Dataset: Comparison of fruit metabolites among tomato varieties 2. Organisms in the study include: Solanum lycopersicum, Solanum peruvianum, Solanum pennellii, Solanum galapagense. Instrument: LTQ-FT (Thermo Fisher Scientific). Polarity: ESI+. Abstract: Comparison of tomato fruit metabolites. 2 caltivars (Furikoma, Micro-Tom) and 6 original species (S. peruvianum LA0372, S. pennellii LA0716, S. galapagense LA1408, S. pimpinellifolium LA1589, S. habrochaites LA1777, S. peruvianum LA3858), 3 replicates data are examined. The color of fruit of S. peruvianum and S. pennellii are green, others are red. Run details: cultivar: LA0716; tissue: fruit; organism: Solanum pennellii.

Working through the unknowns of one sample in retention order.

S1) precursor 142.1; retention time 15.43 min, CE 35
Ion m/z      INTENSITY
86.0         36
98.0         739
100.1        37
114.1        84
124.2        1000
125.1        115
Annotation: Ion formula C6H12N3O+; adduct and structure open. This scan alone may not settle the call.

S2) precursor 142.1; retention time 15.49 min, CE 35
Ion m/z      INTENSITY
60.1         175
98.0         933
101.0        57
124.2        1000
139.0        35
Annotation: Best ion formula, uncertain: C6H12N3O+. This scan alone may not settle the call.

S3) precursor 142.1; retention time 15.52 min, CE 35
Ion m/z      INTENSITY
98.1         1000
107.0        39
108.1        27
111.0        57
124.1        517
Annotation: Best ion formula, uncertain: C6H12N3O+. This scan alone may not settle the call.

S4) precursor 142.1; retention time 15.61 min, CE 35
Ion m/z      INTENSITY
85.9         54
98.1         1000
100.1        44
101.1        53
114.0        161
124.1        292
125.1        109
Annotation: Best ion formula, uncertain: C6H12N3O+. This scan alone may not settle the call.

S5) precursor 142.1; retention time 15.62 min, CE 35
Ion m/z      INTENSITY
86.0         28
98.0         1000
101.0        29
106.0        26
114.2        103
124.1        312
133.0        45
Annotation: Best ion formula, uncertain: C6H12N3O+. This scan alone may not settle the call.

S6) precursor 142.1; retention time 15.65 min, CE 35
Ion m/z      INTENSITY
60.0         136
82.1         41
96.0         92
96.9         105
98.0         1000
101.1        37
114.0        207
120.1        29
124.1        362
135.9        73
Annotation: Best ion formula, uncertain: C6H12N3O+. This scan alone may not settle the call.

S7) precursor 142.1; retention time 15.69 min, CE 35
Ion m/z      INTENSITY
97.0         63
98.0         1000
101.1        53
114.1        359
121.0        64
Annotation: Best ion formula, uncertain: C6H12N3O+. This scan alone may not settle the call.

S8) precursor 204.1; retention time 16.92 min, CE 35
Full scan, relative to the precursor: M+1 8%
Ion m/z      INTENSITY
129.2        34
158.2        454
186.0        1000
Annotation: Best ion formula, uncertain: C8H14NO5+. This scan alone may not settle the call.

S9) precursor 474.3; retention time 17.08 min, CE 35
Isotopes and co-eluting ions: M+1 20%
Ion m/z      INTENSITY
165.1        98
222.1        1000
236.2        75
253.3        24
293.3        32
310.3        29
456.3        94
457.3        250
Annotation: Tentatively Di-dihydrocaffeoyl spermidine, O=C(CCc1ccc(O)c(O)c1)NCCCCNCCCNC(=O)CCc1ccc(O)c(O)c1 or a related isomer (C25H35N3O6, [M+H]+). (p = 0.52).
Chance of each structure for C25H35N3O6 [M+H]+: 26% Di-dihydrocaffeoyl spermidine, O=C(CCc1ccc(O)c(O)c1)NCCCCNCCCNC(=O)CCc1ccc(O)c(O)c1 | 74% something else

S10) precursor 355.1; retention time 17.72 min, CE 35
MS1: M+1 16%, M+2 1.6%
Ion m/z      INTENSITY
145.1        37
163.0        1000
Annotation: Ion formula C16H19O9+; adduct and structure open. This scan alone may not settle the call.

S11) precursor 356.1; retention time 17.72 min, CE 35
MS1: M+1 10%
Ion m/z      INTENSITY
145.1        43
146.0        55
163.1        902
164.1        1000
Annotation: [M+H]+ of C16H18O9; probably Chlorogenic Acid, O=C(C=Cc1ccc(O)c(O)c1)OC1CC(O)(C(=O)O)CC(O)C1O or a near isomer. What was isolated is the M+1 isotope of that ion. (p = 0.80)

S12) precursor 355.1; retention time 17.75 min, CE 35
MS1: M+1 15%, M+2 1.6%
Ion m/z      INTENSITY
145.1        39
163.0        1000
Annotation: Ion formula C16H19O9+; adduct and structure open. This scan alone may not settle the call.

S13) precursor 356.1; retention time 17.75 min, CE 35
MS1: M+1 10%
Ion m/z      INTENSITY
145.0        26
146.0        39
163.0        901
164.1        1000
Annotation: [M+H]+ of C16H18O9; probably Chlorogenic Acid, O=C(C=Cc1ccc(O)c(O)c1)OC1CC(O)(C(=O)O)CC(O)C1O or a near isomer. What was isolated is the M+1 isotope of that ion. (p = 0.80)

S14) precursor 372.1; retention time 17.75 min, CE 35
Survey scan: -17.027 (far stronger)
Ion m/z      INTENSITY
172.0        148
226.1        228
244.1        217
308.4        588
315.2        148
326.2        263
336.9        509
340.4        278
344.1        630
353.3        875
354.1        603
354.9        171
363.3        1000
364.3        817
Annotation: Best ion formula, uncertain: C16H22NO9+. This ion alone may not settle the call.

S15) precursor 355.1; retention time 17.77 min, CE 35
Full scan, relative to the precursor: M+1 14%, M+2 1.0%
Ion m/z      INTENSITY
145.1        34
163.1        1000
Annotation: Ion formula C16H19O9+; adduct and structure open. This scan alone may not settle the call.
